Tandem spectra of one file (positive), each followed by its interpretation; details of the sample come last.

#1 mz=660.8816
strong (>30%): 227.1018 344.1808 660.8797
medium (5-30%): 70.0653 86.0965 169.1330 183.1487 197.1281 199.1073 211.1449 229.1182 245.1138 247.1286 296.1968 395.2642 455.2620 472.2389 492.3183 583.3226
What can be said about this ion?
Small ions: 86.0965 C5H12N+, 70.0653 C4H8N+. Commonly read as 86.0965 (leucine or isoleucine immonium), 70.0653 (proline immonium), though other structures fit. No confident formula. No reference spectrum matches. Observed at 436 s.

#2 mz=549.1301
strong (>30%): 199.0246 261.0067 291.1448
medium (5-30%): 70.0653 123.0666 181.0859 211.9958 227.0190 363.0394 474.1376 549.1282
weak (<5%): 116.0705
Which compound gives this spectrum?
Best ion formula, uncertain: C24H29N4O5S3+. Confidence 0.68. Observed at 446 s.
Assigned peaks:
- 70.0653 C4H8N+
- 181.0859 C10H13O3+
- 549.1282 C24H29N4O5S3+ (precursor)

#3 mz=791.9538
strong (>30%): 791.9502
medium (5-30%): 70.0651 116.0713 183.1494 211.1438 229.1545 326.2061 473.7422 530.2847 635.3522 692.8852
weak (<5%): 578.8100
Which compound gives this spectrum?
Small ions: 116.0713 C5H10NO2+, 70.0651 C4H8N+. Commonly read as 70.0651 (proline immonium), though other structures fit. No confident formula. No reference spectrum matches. Observed at 430 s.

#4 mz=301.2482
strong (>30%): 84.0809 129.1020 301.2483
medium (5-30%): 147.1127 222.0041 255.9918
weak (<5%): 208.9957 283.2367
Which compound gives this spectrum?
[M+H]+ of C16H32N2O3; best candidate, uncertain: Lys-C10:0, CCCCCCCCCC(=O)NC(CCCCN)C(=O)O. Class: Carboxylic acids and derivatives. Confidence 0.62. Observed at 425 s.
Chance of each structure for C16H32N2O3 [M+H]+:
- Lys-C10:0, CCCCCCCCCC(=O)NC(CCCCN)C(=O)O 62%
- none of these 38%
Assigned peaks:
- 84.0809 C5H10N+
- 129.1020 C6H13N2O+
- 147.1127 C6H15N2O2+
- 283.2367 C16H31N2O2+ (H2O lost)
- 301.2483 C16H33N2O3+ (precursor)

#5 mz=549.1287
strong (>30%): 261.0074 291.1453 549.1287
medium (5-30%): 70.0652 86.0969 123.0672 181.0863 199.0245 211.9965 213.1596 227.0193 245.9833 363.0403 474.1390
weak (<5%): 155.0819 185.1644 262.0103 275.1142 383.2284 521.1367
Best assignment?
Best ion formula, uncertain: C24H29N4O5S3+. Confidence 0.68. Observed at 434 s.
Assigned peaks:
- 70.0652 C4H8N+
- 86.0969 C5H12N+
- 123.0672 C5H7N4+
- 181.0863 C10H13O3+
- 185.1644 C10H21N2O+
- 213.1596 C11H21N2O2+
- 549.1287 C24H29N4O5S3+ (precursor)

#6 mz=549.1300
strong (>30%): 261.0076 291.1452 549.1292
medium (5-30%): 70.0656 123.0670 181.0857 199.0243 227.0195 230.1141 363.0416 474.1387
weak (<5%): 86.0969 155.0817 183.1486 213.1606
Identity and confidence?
Best ion formula, uncertain: C24H29N4O5S3+. Confidence 0.68. Observed at 433 s.
Assigned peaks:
- 70.0656 C4H8N+
- 86.0969 C5H12N+
- 123.0670 C5H7N4+
- 181.0857 C10H13O3+
- 230.1141 C9H16N3O4+
- 549.1292 C24H29N4O5S3+ (precursor)

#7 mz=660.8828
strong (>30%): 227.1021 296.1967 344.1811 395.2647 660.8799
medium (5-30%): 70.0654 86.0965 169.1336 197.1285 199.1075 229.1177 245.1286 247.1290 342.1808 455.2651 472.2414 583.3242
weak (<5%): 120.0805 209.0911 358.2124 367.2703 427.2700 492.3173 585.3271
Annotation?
Small ions: 86.0965 C5H12N+, 70.0654 C4H8N+. Commonly read as 70.0654 (proline immonium), though other structures fit. No confident formula. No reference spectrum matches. Observed at 437 s.

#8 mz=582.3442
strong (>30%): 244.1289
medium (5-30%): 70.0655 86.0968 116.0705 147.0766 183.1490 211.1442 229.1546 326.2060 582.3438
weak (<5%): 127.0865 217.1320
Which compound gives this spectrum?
Small ions: 116.0705 C5H10NO2+, 86.0968 C5H12N+, 70.0655 C4H8N+. Commonly read as 70.0655 (proline immonium), though other structures fit. No confident formula. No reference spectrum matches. Observed at 430 s.

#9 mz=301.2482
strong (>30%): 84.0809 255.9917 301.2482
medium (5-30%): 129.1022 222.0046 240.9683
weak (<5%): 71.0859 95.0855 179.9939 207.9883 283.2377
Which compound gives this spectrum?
Likely formula C16H32N2O3 ([M+H]+, ion C16H33N2O3+). Class: Carboxylic acids and derivatives. This scan alone may not settle the call. Confidence 0.90. Observed at 424 s.
Chance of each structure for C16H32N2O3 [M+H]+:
- Lys-C10:0, CCCCCCCCCC(=O)NC(CCCCN)C(=O)O 19%
- none of these 81%
Assigned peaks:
- 84.0809 C5H10N+
- 95.0855 C7H11+
- 129.1022 C6H13N2O+
- 283.2377 C16H31N2O2+ (H2O lost)
- 301.2482 C16H33N2O3+ (precursor)

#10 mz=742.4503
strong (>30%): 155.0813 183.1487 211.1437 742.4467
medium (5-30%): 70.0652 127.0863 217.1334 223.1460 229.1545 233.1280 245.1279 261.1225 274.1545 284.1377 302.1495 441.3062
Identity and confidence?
[M+H]+ of C38H59N7O8; a weak lead is CCC(C)C(NC(=O)C1CCCN1C(=O)C(Cc1ccccc1)NC(=O)C1CCCN1C(=O)CN)C(=O)NC(CC(C)C)C(=O)NC(C(=O)O)C(C)C or something close to it. Class: Polypeptides. Confidence 0.52. Observed at 418 s.
Chance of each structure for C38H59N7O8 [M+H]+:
- CCC(C)C(NC(=O)C(NC(=O)C1CCCN1C(=O)C(Cc1ccccc1)NC(=O)C1CCCN1C(=O)CN)C(C)CC)C(=O)NC(C(=O)O)C(C)C 27%
- CCC(C)C(NC(=O)C1CCCN1C(=O)C(Cc1ccccc1)NC(=O)C1CCCN1C(=O)CN)C(=O)NC(CC(C)C)C(=O)NC(C(=O)O)C(C)C 23%
- none of these 50%
Assigned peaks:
- 70.0652 C4H8N+
- 127.0863 C6H11N2O+
- 155.0813 C7H11N2O2+
- 183.1487 C10H19N2O+
- 211.1437 C11H19N2O2+
- 217.1334 C13H17N2O+
- 229.1545 C11H21N2O3+
- 233.1280 C13H17N2O2+
- 245.1279 C14H17N2O2+
- 261.1225 C14H17N2O3+
- 274.1545 C15H20N3O2+
- 302.1495 C16H20N3O3+
- 742.4467 C38H60N7O8+ (precursor)

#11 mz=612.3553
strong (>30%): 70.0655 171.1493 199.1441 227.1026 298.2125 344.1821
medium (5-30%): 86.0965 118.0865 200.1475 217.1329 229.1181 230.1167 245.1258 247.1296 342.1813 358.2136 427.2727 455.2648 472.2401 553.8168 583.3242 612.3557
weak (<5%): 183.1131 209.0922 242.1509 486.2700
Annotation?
Small ions: 118.0865 C5H12NO2+, 86.0965 C5H12N+, 70.0655 C4H8N+. Commonly read as 70.0655 (proline immonium), though other structures fit. No confident formula. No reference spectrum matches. Observed at 427 s.

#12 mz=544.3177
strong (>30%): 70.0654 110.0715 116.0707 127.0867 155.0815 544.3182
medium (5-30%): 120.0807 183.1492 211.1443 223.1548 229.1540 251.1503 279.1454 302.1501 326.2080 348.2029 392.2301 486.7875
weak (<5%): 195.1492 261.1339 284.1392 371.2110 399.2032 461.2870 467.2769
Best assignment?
Small ions: 116.0707 C5H10NO2+, 70.0654 C4H8N+. Commonly read as 70.0654 (proline immonium), though other structures fit. No confident formula. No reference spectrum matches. Observed at 431 s.

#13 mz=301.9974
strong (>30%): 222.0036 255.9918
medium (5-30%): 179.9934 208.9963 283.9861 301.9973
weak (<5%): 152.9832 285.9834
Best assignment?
Likely formula C11H11NO3S3 ([M+H]+, ion C11H12NO3S3+). This scan alone may not settle the call. Confidence 0.91. Observed at 441 s.
Assigned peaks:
- 152.9832 C7H5S2+
- 179.9934 C8H6NS2+
- 222.0036 C10H8NOS2+ (CH4O2S lost)
- 255.9918 C10H10NOS3+ (CH2O2 lost)
- 283.9861 C11H10NO2S3+ (H2O lost)
- 301.9973 C11H12NO3S3+ (precursor)

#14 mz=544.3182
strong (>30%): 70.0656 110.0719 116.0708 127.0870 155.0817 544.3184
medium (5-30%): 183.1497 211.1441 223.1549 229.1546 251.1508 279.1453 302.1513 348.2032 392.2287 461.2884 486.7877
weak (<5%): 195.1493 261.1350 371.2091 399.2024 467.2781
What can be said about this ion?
Small ions: 116.0708 C5H10NO2+, 70.0656 C4H8N+. Commonly read as 70.0656 (proline immonium), though other structures fit. No confident formula. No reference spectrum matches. Observed at 432 s.

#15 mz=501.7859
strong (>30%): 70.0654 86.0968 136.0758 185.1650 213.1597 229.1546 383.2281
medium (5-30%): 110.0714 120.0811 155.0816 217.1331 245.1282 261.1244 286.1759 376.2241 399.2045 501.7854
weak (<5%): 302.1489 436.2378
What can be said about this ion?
Small ions: 120.0811 C8H10N+, 86.0968 C5H12N+, 70.0654 C4H8N+. Commonly read as 120.0811 (phenylalanine immonium), 86.0968 (leucine or isoleucine immonium), 70.0654 (proline immonium), though other structures fit. No confident formula. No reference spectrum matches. Observed at 425 s.

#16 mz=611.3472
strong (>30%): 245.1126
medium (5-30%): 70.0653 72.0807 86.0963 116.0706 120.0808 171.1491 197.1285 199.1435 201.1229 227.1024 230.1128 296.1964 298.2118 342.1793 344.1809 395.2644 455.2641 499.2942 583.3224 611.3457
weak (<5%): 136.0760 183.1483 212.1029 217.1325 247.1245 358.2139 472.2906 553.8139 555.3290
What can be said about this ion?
Small ions: 120.0808 C8H10N+, 116.0706 C5H10NO2+, 86.0963 C5H12N+, 72.0807 C4H10N+, 70.0653 C4H8N+. Commonly read as 70.0653 (proline immonium), though other structures fit. No confident formula. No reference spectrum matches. Observed at 415 s.

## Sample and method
Sample origin: Burkholderia cenocepacia
Acquired on: impact II
Sample: strain: J21315; time: 24 h; medium: LB; extract: solid-phase extraction
Title: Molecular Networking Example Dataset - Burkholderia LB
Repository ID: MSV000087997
